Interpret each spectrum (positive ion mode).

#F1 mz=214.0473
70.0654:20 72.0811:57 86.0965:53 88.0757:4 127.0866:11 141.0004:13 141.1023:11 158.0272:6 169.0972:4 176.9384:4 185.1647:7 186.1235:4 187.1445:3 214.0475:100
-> Composition C10H9NNaO3+; not identified further. This ion alone may not settle the call. Some main peaks are unassigned, so the spectrum may be mixed. Retention time: 2.2 min.

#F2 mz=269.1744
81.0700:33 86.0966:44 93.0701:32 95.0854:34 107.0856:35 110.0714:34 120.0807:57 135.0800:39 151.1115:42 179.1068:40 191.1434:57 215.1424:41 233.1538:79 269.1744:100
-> Precursor loses 2 H2O to 233.1538, 3 H2O to 215.1424. Small ions: 120.0807 C8H10N+, 110.0714 C5H8N3+, 107.0856 C8H11+, 95.0854 C7H11+, 93.0701 C7H9+, 86.0966 C5H12N+, 81.0700 C6H9+. Commonly read as 120.0807 (phenylalanine immonium), 110.0714 (histidine immonium), 86.0966 (leucine or isoleucine immonium), though other structures fit. Retention time: 2.2 min.

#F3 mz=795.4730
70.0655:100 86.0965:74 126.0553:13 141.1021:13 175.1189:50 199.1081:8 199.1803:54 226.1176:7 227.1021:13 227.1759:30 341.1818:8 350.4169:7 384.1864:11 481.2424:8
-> Tentative composition C36H63N10O10+. This ion alone may not settle the call. Confidence 0.70. Retention time: 2.2 min.
Peak assignments: 70.0655 = C4H8N+; 86.0965 = C5H12N+; 126.0553 = C6H8NO2+; 141.1021 = C7H13N2O+; 175.1189 = C6H15N4O2+; 199.1081 = C9H15N2O3+; 199.1803 = C11H23N2O+; 227.1021 = C10H15N2O4+; 227.1759 = C12H23N2O2+

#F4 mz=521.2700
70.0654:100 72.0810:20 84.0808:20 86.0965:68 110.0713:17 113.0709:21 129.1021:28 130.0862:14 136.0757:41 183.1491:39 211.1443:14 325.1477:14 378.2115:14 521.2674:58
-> Small ions: 136.0757 C8H10NO+, 130.0862 C6H12NO2+, 129.1021 C6H13N2O+, 113.0709 C5H9N2O+, 110.0713 C5H8N3+, 86.0965 C5H12N+, 84.0808 C5H10N+, 72.0810 C4H10N+, 70.0654 C4H8N+. Commonly read as 136.0757 (tyrosine immonium), 110.0713 (histidine immonium), 86.0965 (leucine or isoleucine immonium), though other structures fit. Retention time: 2.3 min.

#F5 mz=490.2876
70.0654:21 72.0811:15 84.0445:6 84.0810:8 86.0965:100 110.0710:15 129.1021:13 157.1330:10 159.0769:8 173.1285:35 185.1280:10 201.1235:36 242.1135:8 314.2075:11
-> Ion C21H40N5O8+, likely [M+H]+ of C21H39N5O8; structure open. A better scan would help confirm this. Confidence 0.78. Retention time: 2.3 min.
Peak assignments: 70.0654 = C4H8N+; 72.0811 = C4H10N+; 84.0445 = C4H6NO+; 84.0810 = C5H10N+; 86.0965 = C5H12N+; 110.0710 = C5H8N3+; 129.1021 = C6H13N2O+; 157.1330 = C8H17N2O+; 159.0769 = C6H11N2O3+; 173.1285 = C8H17N2O2+; 185.1280 = C9H17N2O2+; 201.1235 = C9H17N2O3+; 242.1135 = C10H16N3O4+; 314.2075 = C15H28N3O4+

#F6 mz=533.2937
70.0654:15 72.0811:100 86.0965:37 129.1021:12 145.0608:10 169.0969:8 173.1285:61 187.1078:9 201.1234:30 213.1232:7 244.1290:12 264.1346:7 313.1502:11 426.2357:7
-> Tentative composition C22H41N6O9+. Confidence 0.56. Retention time: 2.3 min.
Peak assignments: 70.0654 = C4H8N+; 72.0811 = C4H10N+; 86.0965 = C5H12N+; 129.1021 = C6H13N2O+; 145.0608 = C5H9N2O3+; 169.0969 = C8H13N2O2+; 173.1285 = C8H17N2O2+; 187.1078 = C8H15N2O3+; 201.1234 = C9H17N2O3+; 213.1232 = C10H17N2O3+; 244.1290 = C10H18N3O4+; 264.1346 = C13H18N3O3+; 426.2357 = C19H32N5O6+

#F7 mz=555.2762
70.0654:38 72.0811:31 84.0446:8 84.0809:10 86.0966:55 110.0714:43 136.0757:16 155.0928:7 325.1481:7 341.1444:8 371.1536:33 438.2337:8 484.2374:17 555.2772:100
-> Tentative composition C24H39N6O9+. This ion alone may not settle the call. Confidence 0.80. Retention time: 2.3 min.
Peak assignments: 70.0654 = C4H8N+; 72.0811 = C4H10N+; 84.0446 = C4H6NO+; 84.0809 = C5H10N+; 86.0966 = C5H12N+; 110.0714 = C5H8N3+; 136.0757 = C8H10NO+; 155.0928 = C6H11N4O+; 341.1444 = C14H21N4O6+; 371.1536 = C10H23N6O9+; 438.2337 = C20H32N5O6+; 555.2772 = C24H39N6O9+ precursor

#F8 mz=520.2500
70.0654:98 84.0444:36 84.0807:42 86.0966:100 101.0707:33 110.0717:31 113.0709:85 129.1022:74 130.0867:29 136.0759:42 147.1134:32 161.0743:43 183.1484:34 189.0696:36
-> Tentative composition C21H35N7NaO7+. This ion alone may not settle the call. Confidence 0.56. Retention time: 2.3 min.
Peak assignments: 70.0654 = C4H8N+; 84.0444 = C4H6NO+; 84.0807 = C5H10N+; 86.0966 = C5H12N+; 101.0707 = C4H9N2O+; 110.0717 = C5H8N3+; 113.0709 = C5H9N2O+; 129.1022 = C6H13N2O+; 130.0867 = C6H12NO2+; 136.0759 = C8H10NO+; 147.1134 = C6H15N2O2+; 183.1484 = C10H19N2O+; 189.0696 = C15H9+

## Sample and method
Source: Mus musculus
Instrument: Q Exactive
Run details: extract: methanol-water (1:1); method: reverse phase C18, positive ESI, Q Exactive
Project: ABX 3D Mouse Plates 1-16
